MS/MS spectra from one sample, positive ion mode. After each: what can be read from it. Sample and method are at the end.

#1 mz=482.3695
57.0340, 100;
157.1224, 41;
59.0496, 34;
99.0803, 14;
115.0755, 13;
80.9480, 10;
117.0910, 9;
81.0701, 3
Likely formula C24H48O8 ([M+NH4]+, ion C24H52NO8+). Class: Organooxygen compounds. tR 4.0 min.
Assigned peaks: 157.1224 = C9H17O2+; 117.0910 = C6H13O2+; 115.0755 = C6H11O2+; 99.0803 = C6H11O+; 59.0496 = C3H7O+; 57.0340 = C3H5O+
Structure candidates for C24H48O8 [M+NH4]+, most likely first: 0.22 C=CCOCC(C)OCC(C)OCC(C)OCC(C)OCC(C)OCC(C)OCC(C)O (in silico); 0.78 other

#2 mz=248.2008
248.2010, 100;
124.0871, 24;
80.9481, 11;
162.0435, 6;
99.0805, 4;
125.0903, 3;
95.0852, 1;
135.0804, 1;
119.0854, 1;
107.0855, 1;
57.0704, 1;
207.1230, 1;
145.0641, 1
Ion formula probably C16H26NO+. This scan alone may not settle the call. tR 4.0 min.

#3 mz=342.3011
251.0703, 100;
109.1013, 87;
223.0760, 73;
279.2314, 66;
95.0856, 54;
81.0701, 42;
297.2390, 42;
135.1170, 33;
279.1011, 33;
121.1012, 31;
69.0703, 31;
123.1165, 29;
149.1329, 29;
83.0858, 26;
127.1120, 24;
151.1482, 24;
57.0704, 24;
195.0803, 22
Ion formula probably C20H40NO3+. tR 4.3 min.
Assigned peaks: 279.2314 = C18H31O2+ loss of C2H9NO; 151.1482 = C11H19+; 149.1329 = C11H17+; 135.1170 = C10H15+; 127.1120 = C8H15O+; 123.1165 = C9H15+; 121.1012 = C9H13+; 109.1013 = C8H13+; 95.0856 = C7H11+; 83.0858 = C6H11+; 81.0701 = C6H9+; 69.0703 = C5H9+; 57.0704 = C4H9+

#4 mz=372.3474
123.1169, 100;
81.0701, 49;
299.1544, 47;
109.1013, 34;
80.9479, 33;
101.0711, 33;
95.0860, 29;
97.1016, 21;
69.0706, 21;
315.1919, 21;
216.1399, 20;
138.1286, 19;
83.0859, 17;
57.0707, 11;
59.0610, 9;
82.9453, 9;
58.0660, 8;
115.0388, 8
Ion formula probably C22H46NO3+. tR 4.5 min.
Assigned peaks: 123.1169 = C9H15+; 115.0388 = C5H7O3+; 109.1013 = C8H13+; 97.1016 = C7H13+; 95.0860 = C7H11+; 83.0859 = C6H11+; 81.0701 = C6H9+; 69.0706 = C5H9+; 57.0707 = C4H9+

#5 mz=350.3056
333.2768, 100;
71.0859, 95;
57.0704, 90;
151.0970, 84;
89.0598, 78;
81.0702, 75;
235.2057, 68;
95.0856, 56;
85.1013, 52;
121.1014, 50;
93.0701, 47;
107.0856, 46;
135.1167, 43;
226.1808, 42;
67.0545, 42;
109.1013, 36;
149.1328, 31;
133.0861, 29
Composition C22H40NO2+; not identified further. tR 4.9 min.
Assigned peaks: 235.2057 = C16H27O+; 226.1808 = C13H24NO2+; 149.1328 = C11H17+; 135.1167 = C10H15+; 121.1014 = C9H13+; 109.1013 = C8H13+; 107.0856 = C8H11+; 95.0856 = C7H11+; 93.0701 = C7H9+; 85.1013 = C6H13+; 81.0702 = C6H9+; 71.0859 = C5H11+; 67.0545 = C5H7+; 57.0704 = C4H9+

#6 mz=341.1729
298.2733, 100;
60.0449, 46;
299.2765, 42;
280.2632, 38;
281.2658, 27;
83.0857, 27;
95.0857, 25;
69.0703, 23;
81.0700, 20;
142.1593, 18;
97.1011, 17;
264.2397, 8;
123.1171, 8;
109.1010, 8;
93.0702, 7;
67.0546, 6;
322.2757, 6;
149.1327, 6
Ion formula probably C16H30KO5+. This ion alone may not settle the call. tR 5.0 min.

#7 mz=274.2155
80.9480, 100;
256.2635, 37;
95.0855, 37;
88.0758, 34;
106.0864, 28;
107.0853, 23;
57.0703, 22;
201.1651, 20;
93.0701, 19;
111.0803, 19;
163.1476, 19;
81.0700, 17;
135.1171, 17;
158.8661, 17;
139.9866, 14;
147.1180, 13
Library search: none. Formula: undetermined. Low-mass fragments fit 163.1476 C12H19+, 135.1171 C10H15+, 107.0853 C8H11+, 95.0855 C7H11+, 93.0701 C7H9+, 88.0758 C4H10NO+, 81.0700 C6H9+, 57.0703 C4H9+. tR 5.5 min.

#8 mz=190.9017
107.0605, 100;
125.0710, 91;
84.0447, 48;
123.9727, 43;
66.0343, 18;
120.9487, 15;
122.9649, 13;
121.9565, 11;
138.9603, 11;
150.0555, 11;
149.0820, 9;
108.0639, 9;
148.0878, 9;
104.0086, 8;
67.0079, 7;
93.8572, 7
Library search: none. Formula: undetermined. tR 6.3 min.

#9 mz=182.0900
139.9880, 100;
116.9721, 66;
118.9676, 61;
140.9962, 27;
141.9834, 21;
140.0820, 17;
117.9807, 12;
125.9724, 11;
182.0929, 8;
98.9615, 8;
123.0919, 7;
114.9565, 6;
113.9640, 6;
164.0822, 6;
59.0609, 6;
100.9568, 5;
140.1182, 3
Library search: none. Formula: undetermined. Low-mass fragments fit 59.0609 C2H7N2+. tR 7.2 min.

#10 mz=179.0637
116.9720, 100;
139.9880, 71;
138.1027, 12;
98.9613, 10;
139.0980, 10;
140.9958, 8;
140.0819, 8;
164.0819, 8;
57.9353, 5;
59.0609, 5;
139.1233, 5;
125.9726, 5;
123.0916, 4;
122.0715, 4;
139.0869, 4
Reads as inorganic or metal-containing ion. tR 7.5 min.

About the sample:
Source given for the study: environmental samples
Acquired on: Q Exactive
Preparation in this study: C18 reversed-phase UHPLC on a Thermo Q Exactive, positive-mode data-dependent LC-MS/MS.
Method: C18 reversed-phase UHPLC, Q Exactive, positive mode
Dataset: EMP 500 Metabolomics
Repository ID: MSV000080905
